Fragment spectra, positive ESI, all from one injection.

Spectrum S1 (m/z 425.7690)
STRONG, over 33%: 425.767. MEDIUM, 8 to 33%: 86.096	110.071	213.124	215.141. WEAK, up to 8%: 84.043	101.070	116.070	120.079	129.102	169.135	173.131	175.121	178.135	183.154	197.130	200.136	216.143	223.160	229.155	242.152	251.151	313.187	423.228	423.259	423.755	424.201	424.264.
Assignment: Fragments with one fitting formula: 169.135 C9H17N2O+, 116.070 C5H10NO2+, 86.096 C5H12N+. Possible markers: 86.096 (leucine or isoleucine immonium). Elutes at 155 s.

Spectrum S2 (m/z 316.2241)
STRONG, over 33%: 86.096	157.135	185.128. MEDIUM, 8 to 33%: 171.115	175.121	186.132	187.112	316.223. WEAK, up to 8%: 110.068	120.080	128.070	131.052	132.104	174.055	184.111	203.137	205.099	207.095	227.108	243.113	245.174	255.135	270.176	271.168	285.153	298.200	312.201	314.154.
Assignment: Best ion formula, uncertain: C15H30N3O4+. This scan alone may not settle the call. Estimated probability 0.73. Elutes at 156 s.
Candidates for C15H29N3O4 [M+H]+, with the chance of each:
- Leu-Ala-Leu, CC(C)CC(N)C(=O)NC(C)C(=O)NC(CC(C)C)C(=O)O: 0.11
- Ala-Ile-Ile, CCC(C)C(NC(=O)C(NC(=O)C(C)N)C(C)CC)C(=O)O: 0.03
- Ile-Ala-Ile, CCC(C)C(N)C(=O)NC(C)C(=O)NC(C(=O)O)C(C)CC: 0.03
- not listed: 0.83
Peak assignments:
- 316.223: precursor
- 271.168: C13H23N2O4+ (loss of C2H7N)
- 245.174: C13H25O4+ (loss of C2H5N3)
- 187.112: C13H15O+
- 185.128: C9H17N2O2+
- 184.111: C13H14N+
- 171.115: C8H15N2O2+
- 157.135: C8H17N2O+
- 128.070: C6H10NO2+
- 120.080: C8H10N+
- 86.096: C5H12N+

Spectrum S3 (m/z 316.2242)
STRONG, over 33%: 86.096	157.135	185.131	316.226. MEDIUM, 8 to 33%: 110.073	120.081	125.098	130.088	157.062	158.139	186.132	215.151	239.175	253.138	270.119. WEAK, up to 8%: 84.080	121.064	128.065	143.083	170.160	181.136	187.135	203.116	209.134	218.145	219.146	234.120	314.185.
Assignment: Best ion formula, uncertain: C15H30N3O4+. This scan alone may not settle the call. Estimated probability 0.73. Elutes at 155 s.
Candidates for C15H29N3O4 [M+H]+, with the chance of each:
- Leu-Ala-Leu, CC(C)CC(N)C(=O)NC(C)C(=O)NC(CC(C)C)C(=O)O: 0.11
- Ala-Ile-Ile, CCC(C)C(NC(=O)C(NC(=O)C(C)N)C(C)CC)C(=O)O: 0.03
- Ile-Ala-Ile, CCC(C)C(N)C(=O)NC(C)C(=O)NC(C(=O)O)C(C)CC: 0.03
- not listed: 0.83
Peak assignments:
- 316.226: precursor
- 239.175: C13H23N2O2+ (loss of C2H7NO2)
- 181.136: C10H17N2O+
- 157.135: C8H17N2O+
- 157.062: C6H9N2O3+
- 125.098: C8H13O+
- 120.081: C8H10N+
- 86.096: C5H12N+
- 84.080: C5H10N+

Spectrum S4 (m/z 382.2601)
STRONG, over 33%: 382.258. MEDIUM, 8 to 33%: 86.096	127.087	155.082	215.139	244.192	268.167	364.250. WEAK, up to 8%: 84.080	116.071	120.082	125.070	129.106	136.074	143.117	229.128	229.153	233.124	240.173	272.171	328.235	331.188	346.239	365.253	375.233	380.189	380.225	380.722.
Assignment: Best ion formula, uncertain: C21H36NO5+. Elutes at 157 s.

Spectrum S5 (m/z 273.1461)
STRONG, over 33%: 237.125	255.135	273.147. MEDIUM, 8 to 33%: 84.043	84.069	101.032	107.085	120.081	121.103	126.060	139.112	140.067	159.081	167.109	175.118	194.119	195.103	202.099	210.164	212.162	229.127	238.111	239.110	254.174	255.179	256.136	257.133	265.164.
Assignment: Losses from the precursor: H2O to 255.135, 2 H2O to 237.125. Fragments with one fitting formula: 121.103 C9H13+. Candidate ion formulas, none certain: C12H21N2O5+ (score 0.35, explains 49%). Elutes at 158 s.

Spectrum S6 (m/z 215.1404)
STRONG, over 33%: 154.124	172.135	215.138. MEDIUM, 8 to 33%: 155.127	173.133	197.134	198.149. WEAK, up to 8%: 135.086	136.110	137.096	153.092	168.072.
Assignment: Likely formula C10H18N2O3 ([M+H]+, ion C10H19N2O3+). This scan alone may not settle the call. Estimated probability 0.92. Elutes at 154 s.
Candidates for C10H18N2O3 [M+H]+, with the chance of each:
- Dethiobiotin, CC1NC(=O)NC1CCCCCC(=O)O: 0.23
- not listed: 0.77
Peak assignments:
- 215.138: precursor
- 172.135: C9H18NO2+ (loss of HNCO)
- 154.124: C9H16NO+ (loss of CH3NO2)
- 153.092: C9H13O2+ (loss of CH6N2O)
- 137.096: C9H13O+ (loss of CH6N2O2)

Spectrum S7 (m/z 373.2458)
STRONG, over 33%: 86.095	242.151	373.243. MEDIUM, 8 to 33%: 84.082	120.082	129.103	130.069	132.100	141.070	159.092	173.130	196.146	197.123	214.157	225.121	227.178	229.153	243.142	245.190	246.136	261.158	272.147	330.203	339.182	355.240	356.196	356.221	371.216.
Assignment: Best ion formula, uncertain: C17H33N4O5+. This scan alone may not settle the call. Estimated probability 0.78. Elutes at 158 s.
Peak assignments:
- 373.243: precursor
- 356.221: C17H30N3O5+ (loss of NH3)
- 330.203: C15H28N3O5+ (loss of C2H5N)
- 246.136: C11H20NO5+
- 242.151: C11H20N3O3+
- 225.121: C6H17N4O5+
- 197.123: C5H17N4O4+
- 173.130: C8H17N2O2+
- 159.092: C10H11N2+
- 141.070: C11H9+
- 129.103: C6H13N2O+
- 120.082: C8H10N+
- 86.095: C5H12N+
- 84.082: C5H10N+

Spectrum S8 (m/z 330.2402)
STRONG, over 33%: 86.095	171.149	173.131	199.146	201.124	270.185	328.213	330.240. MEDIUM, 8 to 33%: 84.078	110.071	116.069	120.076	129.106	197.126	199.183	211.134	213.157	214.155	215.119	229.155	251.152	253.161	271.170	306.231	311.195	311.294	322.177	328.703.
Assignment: Composition C16H32N3O4+; not identified further. This scan alone may not settle the call. Elutes at 153 s.

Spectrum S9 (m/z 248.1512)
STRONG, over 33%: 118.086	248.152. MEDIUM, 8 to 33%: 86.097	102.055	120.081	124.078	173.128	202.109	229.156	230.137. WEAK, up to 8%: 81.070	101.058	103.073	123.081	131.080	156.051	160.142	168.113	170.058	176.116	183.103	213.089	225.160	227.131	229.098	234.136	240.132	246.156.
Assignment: Tentatively CCOC(=O)CCNC(=O)C(O)C(C)(C)CO (C11H21NO5, [M+H]+). Class: Carboxylic acids and derivatives. This scan alone may not settle the call. Estimated probability 0.67. Elutes at 154 s.
Candidates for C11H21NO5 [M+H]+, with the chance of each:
- CCOC(=O)CCNC(=O)C(O)C(C)(C)CO: 0.67
- not listed: 0.33
Peak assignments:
- 248.152: precursor
- 234.136: C10H20NO5+ (loss of CH2)
- 202.109: C9H16NO4+ (loss of C2H6O)
- 183.103: C10H15O3+ (loss of CH7NO2)
- 123.081: C8H11O+
- 120.081: C8H10N+
- 118.086: C5H12NO2+
- 102.055: C4H8NO2+
- 86.097: C5H12N+
- 81.070: C6H9+

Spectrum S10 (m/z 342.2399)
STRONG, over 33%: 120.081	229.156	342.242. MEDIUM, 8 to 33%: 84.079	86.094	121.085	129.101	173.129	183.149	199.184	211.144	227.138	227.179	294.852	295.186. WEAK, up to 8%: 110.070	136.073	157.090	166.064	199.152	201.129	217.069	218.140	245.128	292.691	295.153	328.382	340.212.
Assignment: Likely formula C17H31N3O4 ([M+H]+, ion C17H32N3O4+). This scan alone may not settle the call. Estimated probability 0.91. Elutes at 159 s.
Candidates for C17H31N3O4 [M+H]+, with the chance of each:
- diprotin A, CCC(C)C(N)C(=O)N1CCCC1C(=O)NC(C(=O)O)C(C)CC: 0.29
- Ile-Ile-Pro, CCC(C)C(N)C(=O)NC(C(=O)N1CCCC1C(=O)O)C(C)CC: 0.06
- Ile-Leu-Pro, CCC(C)C(N)C(=O)NC(CC(C)C)C(=O)N1CCCC1C(=O)O: 0.05
- Leu-Pro-Ile, CCC(C)C(NC(=O)C1CCCN1C(=O)C(N)CC(C)C)C(=O)O: 0.04
- Leu-Ile-Pro, CCC(C)C(NC(=O)C(N)CC(C)C)C(=O)N1CCCC1C(=O)O: 0.04
- not listed: 0.52
Peak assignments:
- 342.242: precursor
- 229.156: C11H21N2O3+
- 218.140: C10H20NO4+
- 211.144: C11H19N2O2+
- 201.129: C14H17O+
- 183.149: C10H19N2O+
- 173.129: C8H17N2O2+
- 120.081: C8H10N+

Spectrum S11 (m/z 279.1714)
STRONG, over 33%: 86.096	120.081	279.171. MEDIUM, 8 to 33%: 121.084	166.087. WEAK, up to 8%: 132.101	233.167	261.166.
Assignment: [M+H]+ of C15H22N2O3; a weak lead is H-Phe-Leu-OH, CC(C)CC(NC(=O)C(N)Cc1ccccc1)C(=O)O or something close to it. Class: Carboxylic acids and derivatives. Estimated probability 0.53. Elutes at 159 s.
Peak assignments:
- 279.171: precursor
- 233.167: C14H21N2O+ (loss of CH2O2)
- 166.087: C9H12NO2+
- 120.081: C8H10N+
- 86.096: C5H12N+

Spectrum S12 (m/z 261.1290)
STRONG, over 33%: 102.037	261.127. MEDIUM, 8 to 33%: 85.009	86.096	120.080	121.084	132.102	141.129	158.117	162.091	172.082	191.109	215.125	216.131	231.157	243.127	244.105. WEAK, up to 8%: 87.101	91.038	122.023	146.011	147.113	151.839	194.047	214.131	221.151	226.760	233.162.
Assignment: Likely formula C11H20N2O3S ([M+H]+, ion C11H21N2O3S+). Class: Carboxylic acids and derivatives. This scan alone may not settle the call. Estimated probability 0.76. Elutes at 156 s.
Peak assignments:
- 261.127: precursor
- 191.109: C9H19O2S+ (loss of C2H2N2O)
- 162.091: C10H12NO+ (loss of CH9NO2S)
- 158.117: C8H16NO2+
- 147.113: C6H15N2O2+
- 141.129: C9H17O+
- 132.102: C6H14NO2+
- 122.023: C6H4NO2+
- 120.080: C8H10N+
- 102.037: C4H8NS+
- 91.038: C3H7O3+
- 86.096: C5H12N+

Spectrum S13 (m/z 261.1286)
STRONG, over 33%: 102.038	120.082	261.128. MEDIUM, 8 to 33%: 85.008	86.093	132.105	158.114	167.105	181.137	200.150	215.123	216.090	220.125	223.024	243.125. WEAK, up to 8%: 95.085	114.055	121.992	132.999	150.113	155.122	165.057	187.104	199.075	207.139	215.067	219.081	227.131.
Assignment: Best ion formula, uncertain: C11H21N2O3S+. This scan alone may not settle the call. Elutes at 158 s.

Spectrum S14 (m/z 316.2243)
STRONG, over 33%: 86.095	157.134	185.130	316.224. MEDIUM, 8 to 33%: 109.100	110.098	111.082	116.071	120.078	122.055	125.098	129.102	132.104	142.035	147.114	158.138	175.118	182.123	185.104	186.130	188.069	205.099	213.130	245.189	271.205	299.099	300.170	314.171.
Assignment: Best ion formula, uncertain: C15H30N3O4+. This scan alone may not settle the call. Estimated probability 0.73. Elutes at 157 s.
Candidates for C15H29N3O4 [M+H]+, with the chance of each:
- Leu-Ala-Leu, CC(C)CC(N)C(=O)NC(C)C(=O)NC(CC(C)C)C(=O)O: 0.11
- Ala-Ile-Ile, CCC(C)C(NC(=O)C(NC(=O)C(C)N)C(C)CC)C(=O)O: 0.03
- Ile-Ala-Ile, CCC(C)C(N)C(=O)NC(C)C(=O)NC(C(=O)O)C(C)CC: 0.03
- not listed: 0.83
Peak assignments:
- 316.224: precursor
- 271.205: C14H27N2O3+ (loss of CH3NO)
- 186.130: C13H16N+
- 185.130: C9H17N2O2+
- 157.134: C8H17N2O+
- 147.114: C6H15N2O2+
- 129.102: C6H13N2O+
- 120.078: C3H10N3O2+
- 116.071: C5H10NO2+
- 109.100: C8H13+

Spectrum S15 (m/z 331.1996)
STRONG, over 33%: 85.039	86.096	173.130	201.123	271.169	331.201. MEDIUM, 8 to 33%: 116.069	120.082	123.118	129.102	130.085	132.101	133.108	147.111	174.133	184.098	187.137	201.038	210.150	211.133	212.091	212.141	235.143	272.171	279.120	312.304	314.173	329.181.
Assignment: Best ion formula, uncertain: C14H27N4O5+. This spectrum alone may not be enough to confirm it. Estimated probability 0.67. Elutes at 159 s.
Peak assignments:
- 331.201: precursor
- 314.173: C14H24N3O5+ (loss of NH3)
- 235.143: C13H19N2O2+ (loss of CH8N2O3)
- 212.091: C10H14NO4+
- 211.133: C12H19O3+
- 210.150: C12H20NO2+
- 201.123: C9H17N2O3+
- 184.098: C9H14NO3+
- 173.130: C8H17N2O2+
- 133.108: C4H13N4O+
- 132.101: C6H14NO2+
- 129.102: C6H13N2O+
- 123.118: C9H15+
- 120.082: C8H10N+
- 86.096: C5H12N+
- 85.039: C3H5N2O+

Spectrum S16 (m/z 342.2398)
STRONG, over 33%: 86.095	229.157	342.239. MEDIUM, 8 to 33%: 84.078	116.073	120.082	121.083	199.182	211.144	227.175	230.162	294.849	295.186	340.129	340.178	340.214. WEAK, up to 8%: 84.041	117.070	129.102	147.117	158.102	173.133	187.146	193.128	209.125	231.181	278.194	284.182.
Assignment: Likely formula C17H31N3O4 ([M+H]+, ion C17H32N3O4+). This scan alone may not settle the call. Estimated probability 0.76. Elutes at 156 s.
Candidates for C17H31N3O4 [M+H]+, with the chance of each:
- Ile-Ile-Pro, CCC(C)C(N)C(=O)NC(C(=O)N1CCCC1C(=O)O)C(C)CC: 0.13
- diprotin A, CCC(C)C(N)C(=O)N1CCCC1C(=O)NC(C(=O)O)C(C)CC: 0.09
- Leu-Ile-Pro, CCC(C)C(NC(=O)C(N)CC(C)C)C(=O)N1CCCC1C(=O)O: 0.07
- Ile-Leu-Pro, CCC(C)C(N)C(=O)NC(CC(C)C)C(=O)N1CCCC1C(=O)O: 0.05
- Leu-Leu-Pro, CC(C)CC(N)C(=O)NC(CC(C)C)C(=O)N1CCCC1C(=O)O: 0.05
- not listed: 0.61
Peak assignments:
- 342.239: precursor
- 227.175: C12H23N2O2+
- 211.144: C11H19N2O2+
- 199.182: C11H23N2O+
- 173.133: C13H17+
- 147.117: C11H15+
- 129.102: C6H13N2O+
- 120.082: C8H10N+
- 117.070: C9H9+

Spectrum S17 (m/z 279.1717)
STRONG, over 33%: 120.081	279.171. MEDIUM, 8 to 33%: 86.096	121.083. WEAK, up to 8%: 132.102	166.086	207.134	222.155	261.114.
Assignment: Likely formula C15H22N2O3 ([M+H]+, ion C15H23N2O3+). Class: Carboxylic acids and derivatives. This scan alone may not settle the call. Estimated probability 0.84. Elutes at 158 s.
Peak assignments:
- 279.171: precursor
- 166.086: C9H12NO2+
- 132.102: C6H14NO2+
- 120.081: C8H10N+
- 86.096: C5H12N+

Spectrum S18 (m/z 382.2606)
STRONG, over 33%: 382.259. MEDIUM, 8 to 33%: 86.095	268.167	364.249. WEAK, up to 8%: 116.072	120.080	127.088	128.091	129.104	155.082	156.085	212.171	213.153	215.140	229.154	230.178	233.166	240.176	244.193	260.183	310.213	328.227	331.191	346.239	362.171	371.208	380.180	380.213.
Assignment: Best ion formula, uncertain: C21H36NO5+. Elutes at 156 s.

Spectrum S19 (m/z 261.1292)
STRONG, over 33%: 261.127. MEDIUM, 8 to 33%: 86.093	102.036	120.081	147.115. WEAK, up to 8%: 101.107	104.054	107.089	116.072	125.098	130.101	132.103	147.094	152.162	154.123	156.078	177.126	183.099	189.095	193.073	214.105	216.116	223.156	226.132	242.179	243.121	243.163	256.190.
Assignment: Best ion formula, uncertain: C11H21N2O3S+. This scan alone may not settle the call. Elutes at 153 s.

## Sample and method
Sample origin: Mus musculus
Mass spectrometer: maXis
Preparation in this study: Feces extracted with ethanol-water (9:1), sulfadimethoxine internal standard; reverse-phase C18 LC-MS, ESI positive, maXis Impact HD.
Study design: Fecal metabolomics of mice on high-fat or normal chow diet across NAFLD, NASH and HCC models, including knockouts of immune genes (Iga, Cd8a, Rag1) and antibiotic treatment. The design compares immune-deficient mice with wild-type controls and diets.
This injection: method: reverse phase C18, ESI positive, maXis Impact HD; extract: ethanol-water (9:1); time: 6 months; treatment: high-fat diet; strain: C57Bl/6; material: feces; genotype: Cd8a knockout; health: NASH, obesity, CD8KO; antibiotics: none
Title: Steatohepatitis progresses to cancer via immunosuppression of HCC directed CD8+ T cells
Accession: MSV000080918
